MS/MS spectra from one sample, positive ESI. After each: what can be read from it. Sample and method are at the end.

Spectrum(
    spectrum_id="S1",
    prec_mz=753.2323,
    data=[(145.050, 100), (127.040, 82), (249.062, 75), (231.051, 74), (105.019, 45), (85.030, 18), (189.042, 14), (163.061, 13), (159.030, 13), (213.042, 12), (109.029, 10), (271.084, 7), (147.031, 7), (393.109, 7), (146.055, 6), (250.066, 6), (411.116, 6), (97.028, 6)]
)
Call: Likely formula C27H44O24 ([M+H]+, ion C27H45O24+). Estimated probability 0.85. Observed at 303 s.
Fragment ions: 411.116 C15H23O13+; 249.062 C9H13O8+; 231.051 C9H11O7+; 163.061 C6H11O5+; 159.030 C6H7O5+; 145.050 C6H9O4+; 127.040 C6H7O3+; 109.029 C6H5O2+; 105.019 C3H5O4+; 97.028 C5H5O2+

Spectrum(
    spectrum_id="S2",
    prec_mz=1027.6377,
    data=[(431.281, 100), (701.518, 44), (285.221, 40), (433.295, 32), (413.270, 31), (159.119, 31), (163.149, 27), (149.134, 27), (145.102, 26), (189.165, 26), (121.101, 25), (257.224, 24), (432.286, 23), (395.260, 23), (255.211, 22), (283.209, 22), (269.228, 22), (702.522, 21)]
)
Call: Fragments with one fitting formula: 163.149 C12H19+, 149.134 C11H17+, 145.102 C11H13+, 121.101 C9H13+. No formula scored well. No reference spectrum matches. Observed at 333 s.

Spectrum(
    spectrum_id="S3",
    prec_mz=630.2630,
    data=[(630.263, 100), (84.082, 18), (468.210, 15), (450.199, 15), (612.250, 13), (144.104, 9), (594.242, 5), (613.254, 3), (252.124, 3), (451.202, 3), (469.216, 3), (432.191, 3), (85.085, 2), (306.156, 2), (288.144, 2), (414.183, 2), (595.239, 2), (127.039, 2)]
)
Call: Neutral losses: 2 H2O to 594.242, C6H10O5 to 468.210, C6H12O6 to 450.199, C12H20O10 to 306.156. No formula scored well. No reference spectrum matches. Observed at 317 s.

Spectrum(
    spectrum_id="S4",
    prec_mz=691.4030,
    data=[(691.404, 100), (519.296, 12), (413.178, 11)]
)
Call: Best ion formula, uncertain: C36H60NaO11+. Estimated probability 0.76. Observed at 476 s.
Fragment ions: 691.404 precursor; 413.178 C18H30NaO9+

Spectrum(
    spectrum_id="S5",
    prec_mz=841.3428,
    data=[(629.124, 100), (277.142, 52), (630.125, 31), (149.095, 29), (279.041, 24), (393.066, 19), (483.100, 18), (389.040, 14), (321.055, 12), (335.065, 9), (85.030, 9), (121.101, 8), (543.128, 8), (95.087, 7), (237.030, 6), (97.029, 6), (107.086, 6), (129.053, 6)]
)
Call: Fragments with one fitting formula: 121.101 C9H13+, 107.086 C8H11+, 97.029 C5H5O2+, 95.087 C7H11+. No formula scored well. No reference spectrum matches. Observed at 323 s.

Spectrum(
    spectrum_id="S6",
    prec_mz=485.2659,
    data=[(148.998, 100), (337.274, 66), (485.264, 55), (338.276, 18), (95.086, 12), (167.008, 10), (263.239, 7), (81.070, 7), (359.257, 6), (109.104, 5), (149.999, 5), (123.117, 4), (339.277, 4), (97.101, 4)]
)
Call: [M+Na]+ of C23H43O7P; a weak lead is CCCCCC=CCC=CCCCCCCCC(=O)OCC(O)COP(=O)(O)OCC or something close to it. Estimated probability 0.52. Observed at 446 s.
Possible structures for C23H43O7P [M+Na]+ (probability): CCCCCC=CCC=CCCCCCCCC(=O)OCC(O)COP(=O)(O)OCC 0.35; CCCCCC=CCC=CCCCCCCCC(=O)OCC(O)COP(=O)(OC)OC (in silico) 0.07; other 0.58
Fragment ions: 485.264 precursor; 359.257 C21H36NaO3+; 263.239 C18H31O+; 167.008 C2H9NaO5P+; 148.998 C2H7NaO4P+; 123.117 C9H15+; 95.086 C7H11+; 81.070 C6H9+

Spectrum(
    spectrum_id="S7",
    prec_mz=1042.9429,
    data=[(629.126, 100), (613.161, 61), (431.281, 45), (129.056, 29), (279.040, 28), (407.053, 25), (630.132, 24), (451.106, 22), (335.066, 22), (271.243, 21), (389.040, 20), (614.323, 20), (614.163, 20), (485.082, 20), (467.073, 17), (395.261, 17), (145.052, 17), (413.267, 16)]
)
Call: Fragments with one fitting formula: 129.056 C6H9O3+. No formula scored well. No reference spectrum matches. Observed at 346 s.

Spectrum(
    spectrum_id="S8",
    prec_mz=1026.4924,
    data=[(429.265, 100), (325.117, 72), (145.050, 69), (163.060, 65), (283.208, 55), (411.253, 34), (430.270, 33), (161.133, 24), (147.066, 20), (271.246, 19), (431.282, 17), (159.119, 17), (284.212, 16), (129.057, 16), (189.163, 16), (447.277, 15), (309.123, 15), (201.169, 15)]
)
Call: Fragments with one fitting formula: 161.133 C12H17+. No formula scored well. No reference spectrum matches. Observed at 318 s.

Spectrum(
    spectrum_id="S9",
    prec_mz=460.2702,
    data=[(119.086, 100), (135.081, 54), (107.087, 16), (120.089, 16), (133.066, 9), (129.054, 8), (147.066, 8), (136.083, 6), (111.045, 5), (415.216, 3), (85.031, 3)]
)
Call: Fragments with one fitting formula: 135.081 C9H11O+, 119.086 C9H11+. No formula scored well. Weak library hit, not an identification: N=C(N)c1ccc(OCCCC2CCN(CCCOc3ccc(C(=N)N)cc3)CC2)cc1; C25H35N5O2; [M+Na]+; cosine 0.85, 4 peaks. Observed at 377 s.

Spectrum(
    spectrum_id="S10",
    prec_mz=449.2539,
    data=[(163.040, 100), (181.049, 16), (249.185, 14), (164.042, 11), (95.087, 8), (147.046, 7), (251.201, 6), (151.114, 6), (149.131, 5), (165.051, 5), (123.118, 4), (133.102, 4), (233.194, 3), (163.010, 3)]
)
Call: Likely formula C25H36O7 ([M+H]+, ion C25H37O7+). This scan alone may not settle the call. Estimated probability 0.79. Observed at 382 s.
Fragment ions: 251.201 C16H27O2+; 249.185 C16H25O2+; 163.040 C9H7O3+; 133.102 C10H13+; 123.118 C9H15+

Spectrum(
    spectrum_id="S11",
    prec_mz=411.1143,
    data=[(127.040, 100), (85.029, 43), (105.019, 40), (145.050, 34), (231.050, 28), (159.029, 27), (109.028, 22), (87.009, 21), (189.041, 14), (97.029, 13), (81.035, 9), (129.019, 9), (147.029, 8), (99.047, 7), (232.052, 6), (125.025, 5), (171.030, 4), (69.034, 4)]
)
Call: Best ion formula, uncertain: C15H23O13+. Estimated probability 0.80. Observed at 328 s.
Possible structures for C15H24O14 [M+H-H2O]+ (probability): O=C(O)CC(=O)OCC1OC(OC2C(CO)OC(O)C(O)C2O)C(O)C(O)C1O (in silico) 0.11; O=C(O)CC(=O)OCC1OC(OCC2OC(O)C(O)C(O)C2O)C(O)C(O)C1O (in silico) 0.06; other 0.83
Fragment ions: 231.050 C9H11O7+; 171.030 C7H7O5+; 159.029 C6H7O5+; 147.029 C5H7O5+; 145.050 C6H9O4+; 129.019 C5H5O4+; 127.040 C6H7O3+; 109.028 C6H5O2+; 105.019 C3H5O4+; 97.029 C5H5O2+; 87.009 C3H3O3+; 85.029 C4H5O2+; 69.034 C4H5O+

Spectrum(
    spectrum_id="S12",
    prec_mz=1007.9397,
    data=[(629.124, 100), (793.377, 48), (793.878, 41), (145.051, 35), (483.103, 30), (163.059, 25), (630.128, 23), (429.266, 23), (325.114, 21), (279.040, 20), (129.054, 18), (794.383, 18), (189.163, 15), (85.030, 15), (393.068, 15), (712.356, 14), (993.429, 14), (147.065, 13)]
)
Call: No formula scored well. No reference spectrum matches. Observed at 336 s.

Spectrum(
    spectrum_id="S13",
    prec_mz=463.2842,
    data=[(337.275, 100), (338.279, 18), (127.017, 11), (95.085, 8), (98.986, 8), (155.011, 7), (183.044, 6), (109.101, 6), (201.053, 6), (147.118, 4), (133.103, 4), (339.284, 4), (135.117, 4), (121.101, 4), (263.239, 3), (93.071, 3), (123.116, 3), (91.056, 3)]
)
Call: [M+H]+ of C23H43O7P; a weak lead is CCCCCC=CCC=CCCCCCCCC(=O)OCC(O)COP(=O)(O)OCC or something close to it. Estimated probability 0.53. Observed at 447 s.
Possible structures for C23H43O7P [M+H]+ (probability): CCCCCC=CCC=CCCCCCCCC(=O)OCC(O)COP(=O)(O)OCC 0.41; CCCCCC=CCC=CCCCCCCCC(=O)OC(CO)COP(=O)(O)OCC (in silico) 0.05; other 0.54
Fragment ions: 337.275 C21H37O3+; 201.053 C5H14O6P+; 183.044 C12H7O2+; 155.011 C3H8O5P+; 109.101 C8H13+; 95.085 C7H11+

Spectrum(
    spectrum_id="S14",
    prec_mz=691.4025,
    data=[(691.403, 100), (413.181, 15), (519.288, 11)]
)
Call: Best ion formula, uncertain: C36H60NaO11+. This scan alone may not settle the call. Estimated probability 0.75. Observed at 477 s.

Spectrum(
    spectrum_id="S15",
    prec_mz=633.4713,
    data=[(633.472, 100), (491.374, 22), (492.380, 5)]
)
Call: Likely formula C36H66O7 ([M+Na]+, ion C36H66NaO7+). This scan alone may not settle the call. Estimated probability 0.88. Observed at 529 s.
Possible structures for C36H66O7 [M+Na]+ (probability): CCCCCCC(O)CC=CCCCCCCCC(=O)OOOC(=O)CCCCCCCC=CCC(O)CCCCCC 0.07; CCCCCC=CCC(O)C(O)CCCCCCCC(=O)OOC(=O)CCCCCCCC=CCC(O)CCCCCC (in silico) 0.06; other 0.87

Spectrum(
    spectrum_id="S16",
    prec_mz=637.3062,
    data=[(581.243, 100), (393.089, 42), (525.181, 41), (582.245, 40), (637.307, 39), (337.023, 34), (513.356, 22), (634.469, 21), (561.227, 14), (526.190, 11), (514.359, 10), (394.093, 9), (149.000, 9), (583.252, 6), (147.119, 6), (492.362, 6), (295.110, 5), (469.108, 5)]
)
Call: Best ion formula, uncertain: C33H51O8P2+. Estimated probability 0.58. Observed at 527 s.
Possible structures for C33H50O8P2 [M+H]+ (probability): CC(C)(C)c1ccc(OP2(=O)OCC3(CO2)COP(=O)(Oc2ccc(C(C)(C)C)cc2C(C)(C)C)OC3)c(C(C)(C)C)c1 0.47; other 0.53
Fragment ions: 637.307 precursor; 581.243 C29H43O8P2+ (C4H8 lost); 526.190 C25H36O8P2+•; 525.181 C25H35O8P2+; 393.089 C15H23O8P2+; 337.023 C11H15O8P2+; 295.110 C15H20O4P+; 149.000 C4H6O4P+

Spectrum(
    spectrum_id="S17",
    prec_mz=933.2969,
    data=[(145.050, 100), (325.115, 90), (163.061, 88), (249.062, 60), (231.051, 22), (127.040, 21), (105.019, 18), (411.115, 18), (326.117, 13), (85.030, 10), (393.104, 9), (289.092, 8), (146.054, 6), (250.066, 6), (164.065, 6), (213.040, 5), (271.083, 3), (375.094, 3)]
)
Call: Fragments with one fitting formula: 127.040 C6H7O3+, 105.019 C3H5O4+. No formula scored well. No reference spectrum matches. Observed at 327 s.

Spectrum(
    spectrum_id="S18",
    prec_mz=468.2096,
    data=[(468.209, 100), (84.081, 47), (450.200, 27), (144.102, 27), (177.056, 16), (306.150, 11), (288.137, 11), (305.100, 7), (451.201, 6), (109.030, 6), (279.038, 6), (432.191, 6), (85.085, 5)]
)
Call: Neutral losses: H2O to 450.200, C12H20O10 to 144.102. Fragments with one fitting formula: 144.102 C7H14NO2+, 84.081 C5H10N+. Possible markers: 84.081 (lysine or pipecolate immonium). No formula scored well. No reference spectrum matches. Observed at 313 s.

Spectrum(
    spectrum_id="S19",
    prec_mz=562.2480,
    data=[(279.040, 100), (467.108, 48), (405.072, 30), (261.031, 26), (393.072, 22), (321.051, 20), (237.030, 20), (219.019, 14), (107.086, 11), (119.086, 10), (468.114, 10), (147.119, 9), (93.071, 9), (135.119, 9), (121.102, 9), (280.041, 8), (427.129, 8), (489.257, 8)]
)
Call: Fragments with one fitting formula: 121.102 C9H13+, 119.086 C9H11+, 107.086 C8H11+. No formula scored well. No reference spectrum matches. Observed at 305 s.

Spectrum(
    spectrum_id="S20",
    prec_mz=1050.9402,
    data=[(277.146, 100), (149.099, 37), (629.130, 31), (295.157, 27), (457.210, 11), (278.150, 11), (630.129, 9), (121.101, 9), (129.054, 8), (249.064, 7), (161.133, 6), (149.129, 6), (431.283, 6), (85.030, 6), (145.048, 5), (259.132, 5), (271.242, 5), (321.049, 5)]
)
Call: Fragments with one fitting formula: 161.133 C12H17+, 149.129 C6H17N2O2+, 121.101 C9H13+. No formula scored well. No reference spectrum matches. Observed at 324 s.

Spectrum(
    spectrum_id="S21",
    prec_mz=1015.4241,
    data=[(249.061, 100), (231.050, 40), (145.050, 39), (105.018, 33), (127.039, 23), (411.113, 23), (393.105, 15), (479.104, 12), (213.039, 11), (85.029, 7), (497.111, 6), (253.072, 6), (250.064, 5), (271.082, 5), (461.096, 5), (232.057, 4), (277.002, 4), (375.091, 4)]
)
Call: Fragments with one fitting formula: 105.018 C3H5O4+, 85.029 C4H5O2+. No formula scored well. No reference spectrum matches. Observed at 337 s.

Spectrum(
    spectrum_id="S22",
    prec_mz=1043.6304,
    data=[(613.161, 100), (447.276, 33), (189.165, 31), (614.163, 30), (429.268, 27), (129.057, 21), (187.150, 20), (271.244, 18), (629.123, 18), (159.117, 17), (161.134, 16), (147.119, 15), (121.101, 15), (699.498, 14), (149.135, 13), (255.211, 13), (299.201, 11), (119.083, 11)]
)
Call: Fragments with one fitting formula: 159.117 C12H15+, 121.101 C9H13+. No formula scored well. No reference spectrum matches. Observed at 339 s.

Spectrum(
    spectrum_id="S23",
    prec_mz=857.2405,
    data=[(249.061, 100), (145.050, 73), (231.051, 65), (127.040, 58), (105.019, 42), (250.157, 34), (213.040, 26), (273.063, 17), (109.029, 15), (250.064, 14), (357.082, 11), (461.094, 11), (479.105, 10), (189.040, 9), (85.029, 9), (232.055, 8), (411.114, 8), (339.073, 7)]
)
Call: Fragments with one fitting formula: 127.040 C6H7O3+, 109.029 C6H5O2+, 105.019 C3H5O4+, 85.029 C4H5O2+. No formula scored well. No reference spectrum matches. Observed at 341 s.

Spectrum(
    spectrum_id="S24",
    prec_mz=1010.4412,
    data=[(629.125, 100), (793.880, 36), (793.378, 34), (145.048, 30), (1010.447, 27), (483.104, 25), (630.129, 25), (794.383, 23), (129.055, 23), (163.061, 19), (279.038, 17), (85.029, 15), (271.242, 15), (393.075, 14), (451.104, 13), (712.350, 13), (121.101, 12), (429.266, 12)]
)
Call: Fragments with one fitting formula: 129.055 C6H9O3+, 121.101 C9H13+, 85.029 C4H5O2+. No formula scored well. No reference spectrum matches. Observed at 337 s.

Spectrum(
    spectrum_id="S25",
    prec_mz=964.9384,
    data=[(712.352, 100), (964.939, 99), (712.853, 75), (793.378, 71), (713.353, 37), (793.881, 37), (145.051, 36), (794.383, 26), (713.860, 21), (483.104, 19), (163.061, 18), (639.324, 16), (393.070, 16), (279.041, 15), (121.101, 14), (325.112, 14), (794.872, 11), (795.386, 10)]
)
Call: Fragments with one fitting formula: 145.051 C7H5N4+, 121.101 C9H13+. No formula scored well. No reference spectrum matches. Observed at 325 s.

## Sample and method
Source given for the study: food metagenome
Instrument: maXis
Study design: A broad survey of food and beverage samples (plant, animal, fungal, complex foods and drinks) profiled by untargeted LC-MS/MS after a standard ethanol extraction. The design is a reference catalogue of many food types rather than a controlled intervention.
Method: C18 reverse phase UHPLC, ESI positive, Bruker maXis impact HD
Material: Pepper_hot_chili_raw
Extract: ethanol-water (19:1)
Food category: food_source_plant
Setting: solid material, frozen
Project: GFOP - Food - Beverage - Data set 1
MassIVE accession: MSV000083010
